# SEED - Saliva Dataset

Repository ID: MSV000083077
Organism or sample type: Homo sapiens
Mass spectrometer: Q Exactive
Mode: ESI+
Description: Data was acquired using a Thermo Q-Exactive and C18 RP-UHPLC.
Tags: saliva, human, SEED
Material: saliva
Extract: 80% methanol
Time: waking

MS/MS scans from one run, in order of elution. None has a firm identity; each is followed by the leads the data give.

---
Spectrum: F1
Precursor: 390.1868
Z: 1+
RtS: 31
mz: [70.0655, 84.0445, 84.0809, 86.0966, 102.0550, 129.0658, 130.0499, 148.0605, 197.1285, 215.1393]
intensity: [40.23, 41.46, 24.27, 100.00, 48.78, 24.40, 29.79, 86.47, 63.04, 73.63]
annotation: ["C4H8N+", "C4H6NO+", "C5H10N+", "C5H12N+", "C4H8NO2+", "C5H9N2O2+", "C5H8NO3+", "C5H10NO4+", "C10H17N2O2+", "C10H19N2O3+"]
Assignment: Tentatively Leu-Glu-Glu, CC(C)CC(N)C(=O)NC(CCC(=O)O)C(=O)NC(CCC(=O)O)C(=O)O or a related isomer (C16H27N3O8, [M+H]+). Class: Polypeptides.
Possible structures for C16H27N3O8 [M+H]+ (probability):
Leu-Glu-Glu, CC(C)CC(N)C(=O)NC(CCC(=O)O)C(=O)NC(CCC(=O)O)C(=O)O 40%
Ile-Glu-Glu, CCC(C)C(N)C(=O)NC(CCC(=O)O)C(=O)NC(CCC(=O)O)C(=O)O 6%
not listed 54%

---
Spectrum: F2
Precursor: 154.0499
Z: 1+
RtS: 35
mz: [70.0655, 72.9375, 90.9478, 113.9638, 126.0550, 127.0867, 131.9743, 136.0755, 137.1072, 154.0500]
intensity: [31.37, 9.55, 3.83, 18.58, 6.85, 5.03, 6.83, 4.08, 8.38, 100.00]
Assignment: Best ion formula, uncertain: C7H8NO3+.

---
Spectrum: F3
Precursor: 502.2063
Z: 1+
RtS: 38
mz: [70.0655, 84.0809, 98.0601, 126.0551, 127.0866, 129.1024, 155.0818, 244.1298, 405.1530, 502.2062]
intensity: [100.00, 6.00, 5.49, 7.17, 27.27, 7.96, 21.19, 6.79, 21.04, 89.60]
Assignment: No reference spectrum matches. Formula: undetermined. Low-mass fragments fit 155.0818 C7H11N2O2+, 129.1024 C6H13N2O+, 127.0866 C6H11N2O+, 126.0551 C6H8NO2+, 98.0601 C5H8NO+, 84.0809 C5H10N+, 70.0655 C4H8N+. Often a marker: 70.0655 (proline immonium); isomers are possible.

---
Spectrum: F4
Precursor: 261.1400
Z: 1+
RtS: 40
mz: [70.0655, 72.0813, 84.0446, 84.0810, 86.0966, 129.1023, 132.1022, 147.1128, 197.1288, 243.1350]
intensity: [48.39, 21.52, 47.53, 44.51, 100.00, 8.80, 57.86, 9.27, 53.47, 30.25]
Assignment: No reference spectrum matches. Formula: undetermined. Low-mass fragments fit 132.1022 C6H14NO2+, 129.1023 C6H13N2O+, 86.0966 C5H12N+, 84.0810 C5H10N+, 84.0446 C4H6NO+, 72.0813 C4H10N+, 70.0655 C4H8N+. Often a marker: 86.0966 (leucine or isoleucine immonium), 84.0810 (lysine or pipecolate immonium), 84.0446 (glutamate or glutamine fragment); isomers are possible.

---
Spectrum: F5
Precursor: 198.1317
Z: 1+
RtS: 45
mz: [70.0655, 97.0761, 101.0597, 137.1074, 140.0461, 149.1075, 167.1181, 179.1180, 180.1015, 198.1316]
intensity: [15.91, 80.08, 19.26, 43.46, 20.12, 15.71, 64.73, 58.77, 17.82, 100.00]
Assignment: Best ion formula, uncertain: C10H17N2O2+. What was isolated is the M+1 isotope of that ion.

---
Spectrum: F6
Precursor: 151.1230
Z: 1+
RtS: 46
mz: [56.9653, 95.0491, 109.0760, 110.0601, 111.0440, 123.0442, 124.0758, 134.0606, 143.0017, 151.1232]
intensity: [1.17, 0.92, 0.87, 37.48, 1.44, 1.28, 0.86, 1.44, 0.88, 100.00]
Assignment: Best ion formula, uncertain: C9H15N2+.

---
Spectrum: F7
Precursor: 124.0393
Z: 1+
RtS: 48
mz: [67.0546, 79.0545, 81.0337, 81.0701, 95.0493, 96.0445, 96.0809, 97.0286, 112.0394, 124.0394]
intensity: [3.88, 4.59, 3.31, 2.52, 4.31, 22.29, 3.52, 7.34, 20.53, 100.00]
annotation: [null, null, "C5H5O+ (HNCO lost)", null, null, "C5H6NO+ (CO lost)", null, "C5H5O2+ (HCN lost)", null, "C6H6NO2+ (precursor)"]
Assignment: Best ion formula, uncertain: C6H6NO2+.

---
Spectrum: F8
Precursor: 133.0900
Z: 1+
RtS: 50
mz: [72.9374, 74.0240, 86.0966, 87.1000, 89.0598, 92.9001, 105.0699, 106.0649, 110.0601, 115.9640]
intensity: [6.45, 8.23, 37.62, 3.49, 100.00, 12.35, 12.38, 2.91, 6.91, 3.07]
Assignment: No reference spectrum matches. Formula: undetermined. Low-mass fragments fit 105.0699 C8H9+.
